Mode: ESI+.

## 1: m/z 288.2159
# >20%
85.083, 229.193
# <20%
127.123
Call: Tentative composition C15H30NO4+. This scan alone may not settle the call. Some main peaks are unassigned, so the spectrum may be mixed. RT = 10.4 min

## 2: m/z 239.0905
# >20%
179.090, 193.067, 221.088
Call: The ion is C12H15O5+. This scan alone may not settle the call. Some main peaks are unassigned, so the spectrum may be mixed. RT = 10.4 min

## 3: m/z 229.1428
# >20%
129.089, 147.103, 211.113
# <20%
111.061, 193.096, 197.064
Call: Tentative composition C12H21O4+. This scan alone may not settle the call. Some main peaks are unassigned, so the spectrum may be mixed. RT = 10.4 min

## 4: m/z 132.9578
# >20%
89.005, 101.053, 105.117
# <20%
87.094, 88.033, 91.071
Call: Reads as inorganic or metal-containing ion. This scan alone may not settle the call. Confidence 0.78. RT = 10.4 min

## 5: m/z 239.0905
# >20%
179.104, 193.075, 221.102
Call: Tentative composition C12H15O5+. This scan alone may not settle the call. Some main peaks are unassigned, so the spectrum may be mixed. RT = 10.4 min

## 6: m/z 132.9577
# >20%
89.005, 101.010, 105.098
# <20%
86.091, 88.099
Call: Reads as inorganic or metal-containing ion. This scan alone may not settle the call. Confidence 0.78. RT = 10.4 min

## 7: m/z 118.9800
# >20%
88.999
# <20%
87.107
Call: Reads as inorganic or metal-containing ion. This scan alone may not settle the call. Confidence 0.78. RT = 10.4 min

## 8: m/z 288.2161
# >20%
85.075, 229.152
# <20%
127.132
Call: Tentative composition C15H30NO4+. This scan alone may not settle the call. Some main peaks are unassigned, so the spectrum may be mixed. RT = 10.4 min

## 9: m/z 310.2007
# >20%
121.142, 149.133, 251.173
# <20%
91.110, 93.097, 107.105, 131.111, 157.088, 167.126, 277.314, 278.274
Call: Tentative composition C15H29NNaO4+. Another ion of the same compound would help confirm this. Some main peaks are unassigned, so the spectrum may be mixed. RT = 10.4 min

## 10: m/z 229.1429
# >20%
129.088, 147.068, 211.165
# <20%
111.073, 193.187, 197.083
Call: The ion is C12H21O4+. This scan alone may not settle the call. Some main peaks are unassigned, so the spectrum may be mixed. RT = 10.4 min

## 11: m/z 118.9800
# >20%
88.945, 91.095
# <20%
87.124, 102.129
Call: Reads as inorganic or metal-containing ion. This scan alone may not settle the call. Confidence 0.78. RT = 10.4 min

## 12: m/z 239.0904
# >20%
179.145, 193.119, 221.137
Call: Tentative composition C12H15O5+. This scan alone may not settle the call. Some main peaks are unassigned, so the spectrum may be mixed. RT = 10.4 min

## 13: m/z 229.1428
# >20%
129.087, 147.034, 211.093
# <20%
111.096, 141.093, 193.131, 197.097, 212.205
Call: Tentative composition C12H21O4+. This scan alone may not settle the call. Some main peaks are unassigned, so the spectrum may be mixed. RT = 10.4 min

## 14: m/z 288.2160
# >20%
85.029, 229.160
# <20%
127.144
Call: Tentative composition C15H30NO4+. This scan alone may not settle the call. Some main peaks are unassigned, so the spectrum may be mixed. RT = 10.4 min

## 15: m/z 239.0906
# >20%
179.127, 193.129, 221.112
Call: Tentative composition C12H15O5+. This scan alone may not settle the call. Some main peaks are unassigned, so the spectrum may be mixed. RT = 10.4 min

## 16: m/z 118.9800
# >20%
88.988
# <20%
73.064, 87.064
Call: Reads as inorganic or metal-containing ion. This scan alone may not settle the call. Confidence 0.78. RT = 10.4 min

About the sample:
MS platform: LTQ Orbitrap Velos (Thermo Scientific)
Run type: pooled QC
Data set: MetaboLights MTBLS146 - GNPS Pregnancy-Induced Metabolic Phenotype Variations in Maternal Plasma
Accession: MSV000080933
